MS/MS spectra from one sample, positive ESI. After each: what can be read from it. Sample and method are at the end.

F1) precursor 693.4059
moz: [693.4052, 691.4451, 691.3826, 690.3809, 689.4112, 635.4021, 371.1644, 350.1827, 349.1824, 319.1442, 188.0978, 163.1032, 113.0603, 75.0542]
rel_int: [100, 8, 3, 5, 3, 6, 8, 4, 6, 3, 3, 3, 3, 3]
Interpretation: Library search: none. No formula scored well. Fragments with one fitting formula: 113.0603 C6H9O2+, 75.0542 C2H7N2O+. It comes off at 5.7 min.

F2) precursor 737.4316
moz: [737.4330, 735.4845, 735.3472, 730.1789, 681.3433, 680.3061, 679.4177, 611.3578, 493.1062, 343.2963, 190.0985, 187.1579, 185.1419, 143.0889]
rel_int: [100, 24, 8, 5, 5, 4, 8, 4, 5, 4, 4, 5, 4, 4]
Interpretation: Best ion formula, uncertain: C34H66NaO15+. Another ion of the same compound would help confirm this. It comes off at 5.7 min.

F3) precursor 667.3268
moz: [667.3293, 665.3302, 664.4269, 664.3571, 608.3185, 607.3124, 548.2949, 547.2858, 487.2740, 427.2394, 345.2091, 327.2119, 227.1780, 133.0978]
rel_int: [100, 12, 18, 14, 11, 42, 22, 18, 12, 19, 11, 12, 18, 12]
label: ["C32H52NaO13+ (precursor)", null, null, null, null, "C32H47O11+ (loss of H5NaO2)", null, null, "C21H43O12+ (loss of C11H9NaO)", null, null, null, "C17H23+", null]
Interpretation: Best ion formula, uncertain: C32H52NaO13+. A better scan would help confirm this. Confidence 0.78. It comes off at 5.7 min.

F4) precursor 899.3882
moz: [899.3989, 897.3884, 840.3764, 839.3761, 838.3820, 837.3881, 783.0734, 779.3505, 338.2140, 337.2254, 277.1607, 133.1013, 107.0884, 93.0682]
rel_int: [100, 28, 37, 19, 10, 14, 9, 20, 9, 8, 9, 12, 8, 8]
label: [null, null, null, null, null, "C40H62NaO17+ (loss of CH2O3)", null, "C39H55O16+ (loss of C2H9NaO4)", null, null, null, "C10H13+", null, null]
Interpretation: Best ion formula, uncertain: C41H64NaO20+. A better scan would help confirm this. Confidence 0.81. It comes off at 5.7 min.

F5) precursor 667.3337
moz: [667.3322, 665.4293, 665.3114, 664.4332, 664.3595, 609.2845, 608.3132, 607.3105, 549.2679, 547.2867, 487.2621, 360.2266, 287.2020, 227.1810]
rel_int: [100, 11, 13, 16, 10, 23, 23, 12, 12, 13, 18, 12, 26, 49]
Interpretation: Best ion formula, uncertain: C32H52NaO13+. A better scan would help confirm this. It comes off at 5.7 min.

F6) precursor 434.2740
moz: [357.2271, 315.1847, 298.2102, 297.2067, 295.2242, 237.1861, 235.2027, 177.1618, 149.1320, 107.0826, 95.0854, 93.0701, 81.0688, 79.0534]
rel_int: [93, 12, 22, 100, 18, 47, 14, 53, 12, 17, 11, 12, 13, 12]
label: ["C19H33O6+ (loss of C2H7NO2)", null, null, "C17H29O4+ (loss of C4H11NO4)", null, null, null, null, "C11H17+", null, "C7H11+", "C7H9+", "C6H9+", "C6H7+"]
Interpretation: Ion formula C21H40NO8+; adduct and structure open. A better scan would help confirm this. Confidence 0.94. It comes off at 5.7 min.

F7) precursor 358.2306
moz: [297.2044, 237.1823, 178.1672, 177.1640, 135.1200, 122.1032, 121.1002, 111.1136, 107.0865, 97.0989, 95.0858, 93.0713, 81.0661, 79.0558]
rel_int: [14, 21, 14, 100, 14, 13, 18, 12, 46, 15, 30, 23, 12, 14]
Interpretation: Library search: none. No formula scored well. Fragments with one fitting formula: 121.1002 C9H13+, 95.0858 C7H11+. It comes off at 5.7 min.

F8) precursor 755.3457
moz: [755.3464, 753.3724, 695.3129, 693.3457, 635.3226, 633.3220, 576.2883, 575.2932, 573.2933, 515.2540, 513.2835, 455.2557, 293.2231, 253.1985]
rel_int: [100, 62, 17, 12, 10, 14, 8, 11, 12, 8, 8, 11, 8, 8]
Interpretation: Best ion formula, uncertain: C35H56NaO16+. Another ion of the same compound would help confirm this. It comes off at 5.7 min.

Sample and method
Organism: Homo sapiens
Instrument: maXis impact HD
Sample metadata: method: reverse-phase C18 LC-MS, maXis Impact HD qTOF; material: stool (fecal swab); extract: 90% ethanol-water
Title: American Gut Phase 1 - Metabolomics
